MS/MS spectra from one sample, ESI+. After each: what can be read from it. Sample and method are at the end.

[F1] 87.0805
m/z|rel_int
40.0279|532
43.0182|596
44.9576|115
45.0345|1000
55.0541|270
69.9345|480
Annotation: The ion is C5H11O+. This scan alone may not settle the call.

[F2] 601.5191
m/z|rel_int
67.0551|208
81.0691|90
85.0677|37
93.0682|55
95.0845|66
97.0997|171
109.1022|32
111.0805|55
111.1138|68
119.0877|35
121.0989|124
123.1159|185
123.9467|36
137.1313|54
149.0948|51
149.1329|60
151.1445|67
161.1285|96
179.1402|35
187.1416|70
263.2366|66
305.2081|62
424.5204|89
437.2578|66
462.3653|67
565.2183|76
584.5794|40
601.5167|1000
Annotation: Tentative composition C39H69O4+.

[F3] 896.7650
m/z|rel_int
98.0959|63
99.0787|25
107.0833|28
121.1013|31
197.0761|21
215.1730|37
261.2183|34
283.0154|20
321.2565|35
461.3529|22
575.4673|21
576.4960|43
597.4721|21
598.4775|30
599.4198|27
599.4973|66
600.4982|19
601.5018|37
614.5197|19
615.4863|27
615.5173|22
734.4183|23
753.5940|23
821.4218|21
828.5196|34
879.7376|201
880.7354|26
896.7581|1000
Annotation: Neutral losses: NH3 to 879.7376. By mass alone: 121.1013 C9H13+, 98.0959 C6H12N+.

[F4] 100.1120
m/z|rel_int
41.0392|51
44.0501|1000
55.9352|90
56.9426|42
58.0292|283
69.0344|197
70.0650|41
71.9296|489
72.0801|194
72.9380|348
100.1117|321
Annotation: Tentative composition C6H14N+. The call may need more than this one scan.

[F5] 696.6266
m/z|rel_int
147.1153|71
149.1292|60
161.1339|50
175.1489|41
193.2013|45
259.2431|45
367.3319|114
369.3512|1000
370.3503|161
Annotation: Tentative composition C46H82NO3+. (p = 0.73).
Annotated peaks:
  369.3512 = C27H45+

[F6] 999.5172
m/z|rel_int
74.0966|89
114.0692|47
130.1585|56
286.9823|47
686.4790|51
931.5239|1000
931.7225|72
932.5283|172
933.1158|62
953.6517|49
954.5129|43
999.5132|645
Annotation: By mass alone: 130.1585 C8H20N+, 74.0966 C4H12N+.

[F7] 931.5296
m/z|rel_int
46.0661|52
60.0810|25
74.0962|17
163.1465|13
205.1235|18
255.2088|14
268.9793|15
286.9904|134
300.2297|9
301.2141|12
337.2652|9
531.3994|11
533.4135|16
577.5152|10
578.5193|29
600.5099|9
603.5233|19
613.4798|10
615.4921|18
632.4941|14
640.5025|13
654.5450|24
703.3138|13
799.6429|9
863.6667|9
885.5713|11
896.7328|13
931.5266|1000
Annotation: By mass alone: 74.0962 C4H12N+, 60.0810 C3H10N+.

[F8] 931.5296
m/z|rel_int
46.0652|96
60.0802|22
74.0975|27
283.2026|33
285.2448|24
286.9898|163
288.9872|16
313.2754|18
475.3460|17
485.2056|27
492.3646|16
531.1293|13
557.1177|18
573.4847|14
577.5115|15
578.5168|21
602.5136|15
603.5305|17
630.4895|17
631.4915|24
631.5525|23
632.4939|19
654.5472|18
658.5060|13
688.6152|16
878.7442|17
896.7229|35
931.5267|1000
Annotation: By mass alone: 60.0802 C3H10N+, 46.0652 C2H8N+.

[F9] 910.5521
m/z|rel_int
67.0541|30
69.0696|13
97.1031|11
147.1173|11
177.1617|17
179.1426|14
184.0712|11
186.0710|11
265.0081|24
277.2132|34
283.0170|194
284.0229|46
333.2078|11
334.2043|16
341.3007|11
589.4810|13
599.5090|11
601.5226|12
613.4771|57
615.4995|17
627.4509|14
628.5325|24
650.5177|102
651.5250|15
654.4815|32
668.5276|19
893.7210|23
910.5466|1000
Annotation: By mass alone: 69.0696 C5H9+, 67.0541 C5H7+.

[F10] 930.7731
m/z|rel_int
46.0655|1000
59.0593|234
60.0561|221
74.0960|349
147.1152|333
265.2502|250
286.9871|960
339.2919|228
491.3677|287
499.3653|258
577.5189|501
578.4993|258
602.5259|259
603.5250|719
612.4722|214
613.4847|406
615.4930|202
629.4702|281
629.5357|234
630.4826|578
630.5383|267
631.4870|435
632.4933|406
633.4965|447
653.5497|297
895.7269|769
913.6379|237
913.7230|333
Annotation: By mass alone: 74.0960 C4H12N+, 46.0655 C2H8N+.

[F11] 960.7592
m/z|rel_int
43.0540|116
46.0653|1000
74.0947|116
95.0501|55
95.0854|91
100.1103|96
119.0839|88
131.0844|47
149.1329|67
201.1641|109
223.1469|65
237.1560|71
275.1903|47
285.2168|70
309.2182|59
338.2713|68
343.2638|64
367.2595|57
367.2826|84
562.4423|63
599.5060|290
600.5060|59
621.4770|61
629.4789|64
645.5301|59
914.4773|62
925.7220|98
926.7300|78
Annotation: By mass alone: 95.0854 C7H11+, 46.0653 C2H8N+, 43.0540 C3H7+.

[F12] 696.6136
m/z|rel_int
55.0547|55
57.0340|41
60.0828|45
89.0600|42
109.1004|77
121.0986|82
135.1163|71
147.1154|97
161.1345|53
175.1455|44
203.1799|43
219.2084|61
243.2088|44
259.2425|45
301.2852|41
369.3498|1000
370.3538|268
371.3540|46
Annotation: Tentative composition C42H82NO6+.

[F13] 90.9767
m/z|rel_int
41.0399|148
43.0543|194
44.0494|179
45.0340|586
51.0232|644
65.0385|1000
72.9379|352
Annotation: No annotation.

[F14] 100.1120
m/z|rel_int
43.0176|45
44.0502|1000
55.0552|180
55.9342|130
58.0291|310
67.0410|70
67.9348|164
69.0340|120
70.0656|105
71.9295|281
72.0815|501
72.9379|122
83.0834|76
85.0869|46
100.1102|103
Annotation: Tentative composition C6H14N+. The call may need more than this one scan. (p = 0.84).
Annotated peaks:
  44.0502 = C2H6N+ loss of C4H8
  70.0656 = C4H8N+ loss of C2H6
  72.0815 = C4H10N+ loss of C2H4
Possible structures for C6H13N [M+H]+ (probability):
  CC1CCCCN1 0.09
  Cyclohexylamine, NC1CCCCC1 0.05
  none of these 0.86

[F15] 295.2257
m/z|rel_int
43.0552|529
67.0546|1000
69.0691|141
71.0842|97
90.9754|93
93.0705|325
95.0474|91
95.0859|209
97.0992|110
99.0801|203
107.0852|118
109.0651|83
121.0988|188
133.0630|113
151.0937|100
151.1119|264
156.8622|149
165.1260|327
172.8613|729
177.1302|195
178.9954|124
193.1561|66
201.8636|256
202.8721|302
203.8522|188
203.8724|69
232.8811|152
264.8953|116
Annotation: By mass alone: 151.1119 C10H15O+, 109.0651 C7H9O+, 107.0852 C8H11+, 99.0801 C6H11O+.

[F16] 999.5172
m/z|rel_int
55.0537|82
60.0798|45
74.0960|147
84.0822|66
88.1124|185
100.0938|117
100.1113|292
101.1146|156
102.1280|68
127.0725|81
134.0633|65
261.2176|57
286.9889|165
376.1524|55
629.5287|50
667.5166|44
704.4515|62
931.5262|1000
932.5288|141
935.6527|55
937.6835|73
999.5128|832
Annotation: By mass alone: 102.1280 C6H16N+, 88.1124 C5H14N+, 74.0960 C4H12N+, 55.0537 C4H7+.

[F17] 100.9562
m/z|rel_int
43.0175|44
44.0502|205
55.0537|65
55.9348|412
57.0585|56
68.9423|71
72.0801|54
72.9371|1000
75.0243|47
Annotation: Reads as inorganic or metal-containing ion. (p = 0.80).

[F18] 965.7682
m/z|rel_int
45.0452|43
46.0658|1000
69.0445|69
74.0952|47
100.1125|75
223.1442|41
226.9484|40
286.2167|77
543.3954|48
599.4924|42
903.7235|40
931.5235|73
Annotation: Tentative composition C56H106N2O8P+. (p = 0.62).
Annotated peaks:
  46.0658 = C2H8N+
  69.0445 = C3H5N2+
  100.1125 = C6H14N+
  223.1442 = C12H19N2O2+
  286.2167 = C19H28NO+

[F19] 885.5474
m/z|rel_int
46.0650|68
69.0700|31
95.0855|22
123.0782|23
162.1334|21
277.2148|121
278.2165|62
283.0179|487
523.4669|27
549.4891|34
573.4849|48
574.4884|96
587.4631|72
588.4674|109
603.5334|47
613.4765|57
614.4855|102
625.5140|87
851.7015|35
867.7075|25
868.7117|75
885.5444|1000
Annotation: By mass alone: 69.0700 C5H9+, 46.0650 C2H8N+.

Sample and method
Organism: Homo sapiens
Instrument: 6545 Q-TOF LC/MS
Project: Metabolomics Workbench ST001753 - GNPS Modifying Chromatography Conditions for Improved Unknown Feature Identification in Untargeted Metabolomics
